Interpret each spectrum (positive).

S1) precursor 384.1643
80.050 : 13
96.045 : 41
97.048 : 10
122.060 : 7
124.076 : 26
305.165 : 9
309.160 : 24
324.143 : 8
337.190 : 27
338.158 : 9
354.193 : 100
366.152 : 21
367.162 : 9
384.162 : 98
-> Ion formula probably C21H23N2O5+. The selected precursor is its M+1 isotope peak. tR 2.0 min.

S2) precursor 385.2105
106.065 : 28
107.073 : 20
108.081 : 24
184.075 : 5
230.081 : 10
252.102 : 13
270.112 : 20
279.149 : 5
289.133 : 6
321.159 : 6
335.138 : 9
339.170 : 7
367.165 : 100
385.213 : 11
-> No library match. Formula: undetermined. Fragments with one fitting formula: 108.081 C7H10N+, 106.065 C7H8N+. tR 2.0 min.

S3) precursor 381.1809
96.044 : 6 "C5H6NO+"
108.081 : 3 "C7H10N+"
120.081 : 21 "C8H10N+"
122.096 : 21 "C8H12N+"
123.104 : 5
124.076 : 3 "C7H10NO+"
124.112 : 4 "C8H14N+"
130.065 : 3 "C9H8N+"
158.060 : 3 "C10H8NO+"
172.076 : 3 "C11H10NO+"
230.081 : 11 "C13H12NO3+"
321.158 : 3 "C20H21N2O2+"
353.186 : 19 "C21H25N2O3+"
381.181 : 100 "C22H25N2O4+ (precursor)"
-> C22H25N2O4+; most likely C22H24N2O4 as [M+H]+. No structure assigned. (p = 0.84). tR 2.0 min.

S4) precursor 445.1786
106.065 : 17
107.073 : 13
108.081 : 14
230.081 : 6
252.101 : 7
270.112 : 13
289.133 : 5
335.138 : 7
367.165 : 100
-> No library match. Tentative formulas, best first: C23H29N2O5S+ (score 0.11, explains 100%). Fragments with one fitting formula: 108.081 C7H10N+, 106.065 C7H8N+. tR 2.0 min.

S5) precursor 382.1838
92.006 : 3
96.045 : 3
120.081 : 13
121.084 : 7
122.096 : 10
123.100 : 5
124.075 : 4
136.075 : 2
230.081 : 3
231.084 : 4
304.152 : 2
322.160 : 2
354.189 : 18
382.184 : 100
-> The ion is C22H25N2O4+. The selected precursor is its M+1 isotope peak. tR 2.0 min.

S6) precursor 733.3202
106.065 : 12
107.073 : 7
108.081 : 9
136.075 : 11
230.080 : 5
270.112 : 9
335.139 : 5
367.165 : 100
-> Possibly a dimer of the ion at 367.165. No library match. Formula: undetermined. Fragments with one fitting formula: 108.081 C7H10N+, 106.065 C7H8N+. tR 2.0 min.

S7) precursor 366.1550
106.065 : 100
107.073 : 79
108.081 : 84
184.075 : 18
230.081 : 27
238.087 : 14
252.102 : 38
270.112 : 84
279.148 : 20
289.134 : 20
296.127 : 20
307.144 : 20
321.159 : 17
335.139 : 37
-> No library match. Formula: undetermined. Fragments with one fitting formula: 108.081 C7H10N+, 106.065 C7H8N+. tR 2.1 min.

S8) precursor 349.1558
56.940 : 4
75.071 : 5
87.959 : 5
106.065 : 12 "C7H8N+"
121.065 : 8 "C8H9O+"
247.122 : 17 "C17H15N2+"
261.140 : 9 "C18H17N2+"
267.075 : 5 "C15H11N2O3+"
289.132 : 30 "C19H17N2O+"
317.127 : 12 "C20H17N2O2+"
321.159 : 22 "C20H21N2O2+"
349.154 : 100 "C21H21N2O3+ (precursor)"
-> Ion formula probably C21H21N2O3+. (p = 0.68). tR 2.1 min.

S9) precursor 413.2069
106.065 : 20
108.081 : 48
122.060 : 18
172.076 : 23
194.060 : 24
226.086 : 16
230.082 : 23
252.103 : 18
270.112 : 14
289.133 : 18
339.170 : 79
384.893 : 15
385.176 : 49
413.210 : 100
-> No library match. Formula: undetermined. Neutral losses: C2H4 to 385.176. Fragments with one fitting formula: 108.081 C7H10N+, 106.065 C7H8N+. tR 2.2 min.

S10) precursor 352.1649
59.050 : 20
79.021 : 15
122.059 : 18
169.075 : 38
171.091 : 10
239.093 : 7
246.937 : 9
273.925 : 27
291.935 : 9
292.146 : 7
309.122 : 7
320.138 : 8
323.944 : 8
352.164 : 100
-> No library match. Formula: undetermined. Neutral losses: CH4O to 320.138, C2H4O2 to 292.146. Fragments with one fitting formula: 59.050 C3H7O+. tR 2.2 min.

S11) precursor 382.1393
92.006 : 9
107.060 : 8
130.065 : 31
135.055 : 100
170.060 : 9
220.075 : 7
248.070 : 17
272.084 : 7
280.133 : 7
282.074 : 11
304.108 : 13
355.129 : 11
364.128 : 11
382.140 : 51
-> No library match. Tentative formulas, best first: C20H20N3O5+ (score 0.73, explains 89%). If right, neutral C20H19N3O5, [M+H]+. Assuming C20H20N3O5+: peaks explained: 364.128 C20H18N3O4+, 355.129 C19H19N2O5+, 304.108 C18H14N3O2+, 282.074 C16H12NO4+, 280.133 C18H18NO2+, 248.070 C16H10NO2+, 220.075 C15H10NO+, 170.060 C11H8NO+, 135.055 C7H7N2O+, 130.065 C9H8N+, 107.060 C6H7N2+. Neutral losses: H2O to 364.128, HCN to 355.129. tR 2.2 min.

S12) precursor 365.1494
50.074 : 6
51.908 : 6
77.010 : 7
117.845 : 7
235.121 : 8 "C16H15N2+"
239.080 : 9 "C14H11N2O2+"
247.123 : 10 "C17H15N2+"
263.082 : 9 "C16H11N2O2+"
263.117 : 39 "C17H15N2O+"
304.116 : 12
305.127 : 56 "C19H17N2O2+"
333.123 : 61 "C20H17N2O3+"
365.149 : 100 "C21H21N2O4+ (precursor)"
-> Ion formula probably C21H21N2O4+. (p = 0.57). tR 2.2 min.

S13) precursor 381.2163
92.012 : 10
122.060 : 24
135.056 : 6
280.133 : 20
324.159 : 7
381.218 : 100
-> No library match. Tentative formulas, best first: C23H29N2O3+ (score 0.23, explains 100%). tR 2.3 min.

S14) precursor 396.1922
86.060 : 7 "C4H8NO+"
93.057 : 7
106.065 : 38 "C7H8N+"
107.073 : 10
108.081 : 100 "C7H10N+"
227.081 : 9 "C13H11N2O2+"
229.097 : 6 "C13H13N2O2+"
274.134 : 7 "C18H16N3+"
279.113 : 8 "C17H15N2O2+"
294.112 : 9 "C18H16NO3+"
319.144 : 10 "C20H19N2O2+"
321.160 : 6 "C20H21N2O2+"
337.155 : 16 "C20H21N2O3+"
396.191 : 98 "C22H26N3O4+ (precursor)"
-> C22H26N3O4+; most likely C22H25N3O4 as [M+H]+. No structure assigned. (p = 0.72). tR 2.3 min.

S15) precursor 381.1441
94.065 : 23 "C6H8N+"
106.065 : 13 "C7H8N+"
108.081 : 6 "C7H10N+"
122.060 : 31 "C7H8NO+"
123.067 : 10
222.090 : 24 "C15H12NO+"
233.106 : 6 "C16H13N2+"
247.122 : 8 "C17H15N2+"
248.106 : 11 "C17H14NO+"
266.116 : 8 "C17H16NO2+"
275.117 : 10 "C18H15N2O+"
293.127 : 6 "C18H17N2O2+"
353.147 : 6 "C20H21N2O4+"
381.141 : 100 "C21H21N2O5+ (precursor)"
-> Ion formula probably C21H21N2O5+. (p = 0.68). tR 2.4 min.

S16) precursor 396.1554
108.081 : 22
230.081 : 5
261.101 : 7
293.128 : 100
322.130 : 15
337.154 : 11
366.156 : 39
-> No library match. Tentative formulas, best first: C21H22N3O5+ (score 0.48, explains 90%). Fragments with one fitting formula: 108.081 C7H10N+. tR 2.5 min.

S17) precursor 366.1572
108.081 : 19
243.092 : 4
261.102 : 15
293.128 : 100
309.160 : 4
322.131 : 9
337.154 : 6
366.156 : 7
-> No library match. Tentative formulas, best first: C15H28NO7S+ (score 0.17, explains 94%). Fragments with one fitting formula: 108.081 C7H10N+. tR 2.5 min.

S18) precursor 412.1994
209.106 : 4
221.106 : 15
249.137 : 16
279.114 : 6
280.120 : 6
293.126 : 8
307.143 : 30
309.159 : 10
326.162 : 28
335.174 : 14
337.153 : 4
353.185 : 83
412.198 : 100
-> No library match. Formula: undetermined. tR 2.5 min.

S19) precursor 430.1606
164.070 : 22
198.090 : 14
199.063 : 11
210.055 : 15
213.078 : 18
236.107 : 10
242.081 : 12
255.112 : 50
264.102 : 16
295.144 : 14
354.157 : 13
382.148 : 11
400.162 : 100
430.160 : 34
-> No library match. Tentative formulas, best first: C21H24N3O7+ (score 0.25, explains 96%). tR 2.5 min.

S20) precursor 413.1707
92.011 : 11
93.057 : 7
106.065 : 19 "C7H8N+"
108.080 : 39 "C7H10N+"
136.076 : 100 "C8H10NO+"
252.101 : 8 "C16H14NO2+"
272.105 : 8 "C19H14NO+"
289.132 : 11 "C19H17N2O+"
307.143 : 10 "C19H19N2O2+"
335.138 : 12 "C20H19N2O3+"
349.155 : 8 "C21H21N2O3+"
367.164 : 35 "C21H23N2O4+"
395.159 : 34 "C22H23N2O5+"
413.171 : 16 "C22H25N2O6+ (precursor)"
-> C22H25N2O6+; most likely C22H24N2O6 as [M+H]+. No structure assigned. (p = 0.89). tR 2.6 min.

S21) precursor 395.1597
93.057 : 8
106.065 : 43 "C7H8N+"
107.073 : 12
108.081 : 51 "C7H10N+"
136.076 : 100 "C8H10NO+"
252.101 : 13 "C16H14NO2+"
262.121 : 11 "C18H16NO+"
270.113 : 12 "C16H16NO3+"
307.144 : 13 "C19H19N2O2+"
321.160 : 14 "C20H21N2O2+"
335.139 : 11 "C20H19N2O3+"
349.153 : 11 "C21H21N2O3+"
367.165 : 66 "C21H23N2O4+"
395.157 : 28 "C22H23N2O5+ (precursor)"
-> C22H23N2O5+; most likely C22H22N2O5 as [M+H]+. No structure assigned. (p = 0.87). tR 2.6 min.

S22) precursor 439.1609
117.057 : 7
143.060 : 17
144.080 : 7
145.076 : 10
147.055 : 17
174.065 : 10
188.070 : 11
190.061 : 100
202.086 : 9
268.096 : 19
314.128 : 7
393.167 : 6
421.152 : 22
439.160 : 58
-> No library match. Tentative formulas, best first: C22H23N4O6+ (score 0.49, explains 97%). Neutral losses: H2O to 421.152. tR 2.6 min.

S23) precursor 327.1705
222.128 : 15 "C16H16N+"
239.154 : 11 "C16H19N2+"
267.149 : 100 "C17H19N2O+"
267.178 : 5
327.168 : 4 "C19H23N2O3+ (precursor)"
-> Ion formula probably C19H23N2O3+. (p = 0.65). tR 2.7 min.

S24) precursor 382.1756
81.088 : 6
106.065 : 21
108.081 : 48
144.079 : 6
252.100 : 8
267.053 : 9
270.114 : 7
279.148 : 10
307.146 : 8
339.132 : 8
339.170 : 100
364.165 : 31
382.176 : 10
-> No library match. Tentative formulas, best first: C21H24N3O4+ (score 0.87, explains 95%). If right, neutral C21H23N3O4, [M+H]+. Assuming C21H24N3O4+: main product ions: 364.165 C21H22N3O3+, 339.170 C20H23N2O3+, 339.132 C19H19N2O4+, 307.146 C19H19N2O2+, 279.148 C18H19N2O+, 270.114 C16H16NO3+, 252.100 C16H14NO2+, 108.081 C7H10N+, 106.065 C7H8N+. Neutral losses: H2O to 364.165, HNCO to 339.170. tR 2.9 min.

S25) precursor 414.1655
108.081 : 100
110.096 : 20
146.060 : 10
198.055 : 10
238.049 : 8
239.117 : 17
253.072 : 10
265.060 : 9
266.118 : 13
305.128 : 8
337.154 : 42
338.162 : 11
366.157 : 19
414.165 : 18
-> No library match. Tentative formulas, best first: C21H24N3O6+ (score 0.28, explains 100%). Fragments with one fitting formula: 110.096 C7H12N+, 108.081 C7H10N+. tR 2.9 min.

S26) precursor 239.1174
50.976 : 6
95.121 : 7
194.096 : 76 "C14H12N+"
211.121 : 14 "C14H15N2+"
239.118 : 100 "C15H15N2O+ (precursor)"
-> C15H15N2O+; most likely C15H14N2O as [M+H]+. No structure assigned. (p = 0.78). tR 2.9 min.

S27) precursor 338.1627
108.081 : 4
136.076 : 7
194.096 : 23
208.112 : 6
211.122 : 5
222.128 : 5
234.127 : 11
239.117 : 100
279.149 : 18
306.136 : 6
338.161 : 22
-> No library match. Tentative formulas, best first: C17H25ClN3O2+ (score 0.13, explains 97%); C17H24NO6+ (score 0.10, explains 92%). tR 2.9 min.

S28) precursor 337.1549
194.059 : 17 "C13H8NO+"
197.973 : 10
217.089 : 9
218.096 : 9 "C16H12N+"
226.086 : 8 "C14H12NO2+"
232.112 : 31 "C17H14N+"
233.119 : 11 "C14H17O3+"
248.106 : 6 "C17H14NO+"
260.106 : 23 "C18H14NO+"
277.131 : 8 "C18H17N2O+"
292.132 : 30 "C19H18NO2+"
305.128 : 8 "C19H17N2O2+"
309.158 : 6 "C19H21N2O2+"
337.153 : 100 "C20H21N2O3+ (precursor)"
-> C20H21N2O3+; most likely C20H20N2O3 as [M+H]+. No structure assigned. (p = 0.84). tR 2.9 min.

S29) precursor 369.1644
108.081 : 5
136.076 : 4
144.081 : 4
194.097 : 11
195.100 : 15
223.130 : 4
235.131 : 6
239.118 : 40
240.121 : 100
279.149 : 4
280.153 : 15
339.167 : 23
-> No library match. Formula: undetermined. Neutral losses: C5H7NO3 to 240.121. Fragments with one fitting formula: 108.081 C7H10N+. tR 2.9 min.

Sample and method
Instrument: LTQ Orbitrap
Preparation in this study: Purified compounds analysed on an LTQ Orbitrap in positive mode.
Material: purified plant natural compounds
Run type: standard
Method: LTQ Orbitrap, positive mode
Study: MSMS-Chooser-[PF077-STDS-01]
Accession: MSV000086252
